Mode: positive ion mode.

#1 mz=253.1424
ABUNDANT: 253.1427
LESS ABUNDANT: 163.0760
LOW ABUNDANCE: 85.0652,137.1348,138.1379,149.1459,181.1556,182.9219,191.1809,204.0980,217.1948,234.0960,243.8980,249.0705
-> Ion formula probably C12H22NaO4+. This scan alone may not settle the call. RT = 5.0 min

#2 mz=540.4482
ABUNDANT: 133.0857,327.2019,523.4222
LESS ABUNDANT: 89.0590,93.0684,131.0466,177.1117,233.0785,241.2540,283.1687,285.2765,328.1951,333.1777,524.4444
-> Likely formula C28H58O8 ([M+NH4]+, ion C28H62NO8+). Likely class: Organooxygen compounds. RT = 6.5 min.
Possible structures for C28H58O8 [M+NH4]+ (probability): CCCCCCCCCCCCCCOCCOCCOCCOCCOCCOCCOCCO: 0.38; CCCCCCCOCCOCCOCCOCCOCCOCCOCCOCCCCCCC: 0.06; CCCCCCCCOCCOCCOCCOCCOCCOCCOCCOCCCCCC: 0.04; CCCCCCCCCCOCCOCCOCCOCCOCCOCCOCCOCCCC: 0.04; none of these: 0.48
Peak assignments: 241.2540 = C16H33O+; 327.2019 = C14H31O8+; 523.4222 = C28H59O8+ (loss of NH3)

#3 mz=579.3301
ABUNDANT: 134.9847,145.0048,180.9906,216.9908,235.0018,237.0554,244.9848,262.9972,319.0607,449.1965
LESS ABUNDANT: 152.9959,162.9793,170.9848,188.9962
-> Ion formula probably C28H52O10P+. RT = 7.0 min.
Peak assignments: 134.9847 = C3H4O4P+; 145.0048 = C5H6O3P+; 152.9959 = C3H6O5P+; 162.9793 = C4H4O5P+; 170.9848 = C6H4O4P+; 180.9906 = C4H6O6P+; 216.9908 = C7H6O6P+; 237.0554 = C15H9O3+; 244.9848 = C8H6O7P+; 449.1965 = C20H34O9P+

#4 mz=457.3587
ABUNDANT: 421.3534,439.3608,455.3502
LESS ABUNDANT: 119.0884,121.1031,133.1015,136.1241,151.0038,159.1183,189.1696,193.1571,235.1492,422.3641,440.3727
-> Small ions: 133.1015 C10H13+. No formula scored well. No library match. RT = 6.8 min

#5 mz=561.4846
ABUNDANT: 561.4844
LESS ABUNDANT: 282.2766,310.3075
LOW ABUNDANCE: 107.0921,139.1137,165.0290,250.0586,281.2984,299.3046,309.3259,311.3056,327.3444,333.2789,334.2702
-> No formula scored well. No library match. RT = 7.8 min

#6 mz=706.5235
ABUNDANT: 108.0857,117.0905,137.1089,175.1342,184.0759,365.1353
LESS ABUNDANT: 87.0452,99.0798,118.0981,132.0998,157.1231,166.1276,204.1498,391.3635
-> Small ions: 157.1231 C9H17O2+, 118.0981 C4H12N3O+. No formula scored well. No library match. RT = 8.1 min

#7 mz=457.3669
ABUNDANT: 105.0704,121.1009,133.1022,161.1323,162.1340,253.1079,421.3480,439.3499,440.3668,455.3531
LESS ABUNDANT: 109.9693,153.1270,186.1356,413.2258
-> Ion formula probably C30H49O3+. RT = 6.8 min

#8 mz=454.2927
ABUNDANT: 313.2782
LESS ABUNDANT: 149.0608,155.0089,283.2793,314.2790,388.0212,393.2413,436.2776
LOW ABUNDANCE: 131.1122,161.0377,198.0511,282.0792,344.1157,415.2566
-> Composition C21H45NO7P+; not identified further. Much of the strong signal is not assigned to this ion. RT = 5.1 min

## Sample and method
Organism or sample type: Homo sapiens
MS platform: maXis
Clinical group: rotavirus vaccine responder
Extract: 90% ethanol
Cesarean delivery: No
Treatment: antibiotic use: <1 week
Material: stool
Project: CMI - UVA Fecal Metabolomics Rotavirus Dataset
Tags: CMI, GNPS, Fecal, Metabolomics
Accession: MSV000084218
